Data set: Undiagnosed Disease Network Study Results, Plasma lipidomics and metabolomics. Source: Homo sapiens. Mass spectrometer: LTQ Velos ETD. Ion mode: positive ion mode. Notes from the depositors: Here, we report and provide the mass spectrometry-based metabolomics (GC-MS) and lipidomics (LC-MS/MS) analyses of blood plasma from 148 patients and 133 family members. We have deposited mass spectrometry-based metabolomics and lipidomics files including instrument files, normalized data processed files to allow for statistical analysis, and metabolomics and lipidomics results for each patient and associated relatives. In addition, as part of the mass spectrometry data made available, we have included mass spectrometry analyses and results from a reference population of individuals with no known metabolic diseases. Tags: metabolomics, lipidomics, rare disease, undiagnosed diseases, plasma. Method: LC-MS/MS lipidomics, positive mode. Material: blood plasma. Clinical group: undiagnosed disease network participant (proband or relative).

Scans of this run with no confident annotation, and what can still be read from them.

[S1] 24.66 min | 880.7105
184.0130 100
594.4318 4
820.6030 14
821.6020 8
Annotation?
Ion formula C52H99NO7P+; adduct and structure open. Class: Glycerophospholipids. This scan alone may not settle the call. (p = 0.97)

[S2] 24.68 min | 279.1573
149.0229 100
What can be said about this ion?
C16H23O4+; most likely C16H22O4 as [M+H]+. No structure assigned. Class: Benzene and substituted derivatives. (p = 0.83).
Peak formulas, by exact mass: 149.0229 = C8H5O3+
Possible structures for C16H22O4 [M+H]+ (probability): Diisobutyl phthalate, CC(C)COC(=O)c1ccccc1C(=O)OCC(C)C (29%) | Dibutyl phthalate, CCCCOC(=O)c1ccccc1C(=O)OCCCC (7%) | Octyl hydrogen phthalate, CCCCCCCCOC(=O)c1ccccc1C(=O)O (6%) | MEHP, CCCCC(CC)COC(=O)c1ccccc1C(=O)O (5%) | not listed (53%)

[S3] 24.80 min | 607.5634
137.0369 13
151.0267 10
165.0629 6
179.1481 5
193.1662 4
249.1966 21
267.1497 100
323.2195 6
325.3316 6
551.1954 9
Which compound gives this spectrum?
Ion formula C39H75O4+; adduct and structure open. This scan alone may not settle the call.

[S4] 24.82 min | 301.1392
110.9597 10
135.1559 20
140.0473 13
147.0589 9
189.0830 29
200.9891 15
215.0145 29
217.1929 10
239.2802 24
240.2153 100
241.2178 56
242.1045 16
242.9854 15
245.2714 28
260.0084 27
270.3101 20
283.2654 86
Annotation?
Ion formula C16H22NaO4+; adduct and structure open. This ion alone may not settle the call.

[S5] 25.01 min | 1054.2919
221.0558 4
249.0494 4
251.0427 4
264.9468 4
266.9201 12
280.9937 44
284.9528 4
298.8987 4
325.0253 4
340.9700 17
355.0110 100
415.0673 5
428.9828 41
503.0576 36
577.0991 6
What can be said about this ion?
Likely siloxane background ion. This scan alone may not settle the call. (p = 0.93)

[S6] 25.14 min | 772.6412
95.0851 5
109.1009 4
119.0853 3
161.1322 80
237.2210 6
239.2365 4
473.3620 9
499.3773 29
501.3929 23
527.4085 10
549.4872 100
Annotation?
Tentative composition C48H86NO6+.
Peak formulas, by exact mass: 549.4872 = C35H65O4+ | 527.4085 = C34H55O4+ | 501.3929 = C32H53O4+ | 499.3773 = C32H51O4+ | 473.3620 = C30H49O4+ | 237.2210 = C16H29O+ | 161.1322 = C12H17+ | 95.0851 = C7H11+

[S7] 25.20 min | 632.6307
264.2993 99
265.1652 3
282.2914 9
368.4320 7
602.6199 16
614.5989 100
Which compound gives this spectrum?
Likely inorganic or metal-containing ion. (p = 0.80)

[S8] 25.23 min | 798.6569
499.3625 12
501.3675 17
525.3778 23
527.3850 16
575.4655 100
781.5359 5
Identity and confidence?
Ion formula C50H88NO6+; adduct and structure open. Class: Glycerolipids. This scan alone may not settle the call. (p = 0.95).
Peak formulas, by exact mass: 575.4655 = C36H63O5+ | 525.3778 = C33H51NO4+• | 499.3625 = C31H49NO4+•

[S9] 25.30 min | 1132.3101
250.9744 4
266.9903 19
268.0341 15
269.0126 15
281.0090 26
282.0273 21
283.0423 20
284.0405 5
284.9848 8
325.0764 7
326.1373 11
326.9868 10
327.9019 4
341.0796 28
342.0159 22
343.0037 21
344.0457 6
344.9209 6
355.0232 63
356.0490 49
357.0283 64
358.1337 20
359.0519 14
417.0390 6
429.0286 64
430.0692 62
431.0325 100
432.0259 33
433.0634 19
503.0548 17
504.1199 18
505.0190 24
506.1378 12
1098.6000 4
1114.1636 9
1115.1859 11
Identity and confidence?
Likely siloxane background ion. This scan alone may not settle the call. (p = 0.93)

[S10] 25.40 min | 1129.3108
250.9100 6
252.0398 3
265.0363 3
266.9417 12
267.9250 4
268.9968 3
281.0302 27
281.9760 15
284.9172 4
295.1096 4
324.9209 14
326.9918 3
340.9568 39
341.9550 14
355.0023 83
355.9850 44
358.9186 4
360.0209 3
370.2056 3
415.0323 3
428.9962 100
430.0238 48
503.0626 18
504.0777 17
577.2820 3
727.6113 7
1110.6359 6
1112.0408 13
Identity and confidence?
Likely siloxane background ion. This scan alone may not settle the call. (p = 0.93)

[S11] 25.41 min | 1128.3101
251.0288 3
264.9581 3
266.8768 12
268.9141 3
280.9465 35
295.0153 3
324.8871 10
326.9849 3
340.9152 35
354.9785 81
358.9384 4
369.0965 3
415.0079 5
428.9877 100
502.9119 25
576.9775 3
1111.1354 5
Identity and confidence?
Likely siloxane background ion. This scan alone may not settle the call. (p = 0.93)

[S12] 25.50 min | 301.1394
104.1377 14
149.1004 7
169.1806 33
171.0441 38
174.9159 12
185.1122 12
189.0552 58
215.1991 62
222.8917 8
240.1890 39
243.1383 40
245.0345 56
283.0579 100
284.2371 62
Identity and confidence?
Tentative composition C16H22NaO4+. This scan alone may not settle the call.

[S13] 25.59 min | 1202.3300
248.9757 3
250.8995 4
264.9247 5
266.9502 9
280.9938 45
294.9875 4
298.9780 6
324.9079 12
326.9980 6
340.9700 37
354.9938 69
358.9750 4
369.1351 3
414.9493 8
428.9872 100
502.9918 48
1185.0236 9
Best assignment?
Likely siloxane background ion. This scan alone may not settle the call. (p = 0.93)

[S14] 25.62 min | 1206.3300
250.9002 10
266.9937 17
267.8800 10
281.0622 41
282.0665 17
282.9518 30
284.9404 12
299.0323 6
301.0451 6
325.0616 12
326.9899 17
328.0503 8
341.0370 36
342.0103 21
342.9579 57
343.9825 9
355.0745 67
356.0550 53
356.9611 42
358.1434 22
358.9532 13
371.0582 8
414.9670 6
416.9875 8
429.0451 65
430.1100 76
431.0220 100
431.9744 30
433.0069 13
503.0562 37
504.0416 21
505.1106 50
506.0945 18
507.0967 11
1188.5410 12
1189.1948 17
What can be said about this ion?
Likely siloxane background ion. This scan alone may not settle the call. (p = 0.92)

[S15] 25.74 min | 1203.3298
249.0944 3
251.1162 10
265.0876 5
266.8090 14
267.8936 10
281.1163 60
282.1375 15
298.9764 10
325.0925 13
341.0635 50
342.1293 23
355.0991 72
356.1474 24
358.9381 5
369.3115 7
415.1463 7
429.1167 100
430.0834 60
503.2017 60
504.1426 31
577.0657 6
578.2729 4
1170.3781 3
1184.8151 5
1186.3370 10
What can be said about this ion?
Likely siloxane background ion. This scan alone may not settle the call. (p = 0.93)

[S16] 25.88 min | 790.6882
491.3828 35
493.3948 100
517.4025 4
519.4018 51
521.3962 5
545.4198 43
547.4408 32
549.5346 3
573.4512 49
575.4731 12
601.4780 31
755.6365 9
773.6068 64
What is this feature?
Ion formula C49H92NO6+; adduct and structure open. This scan alone may not settle the call. Much of the strong signal is not assigned to this ion.
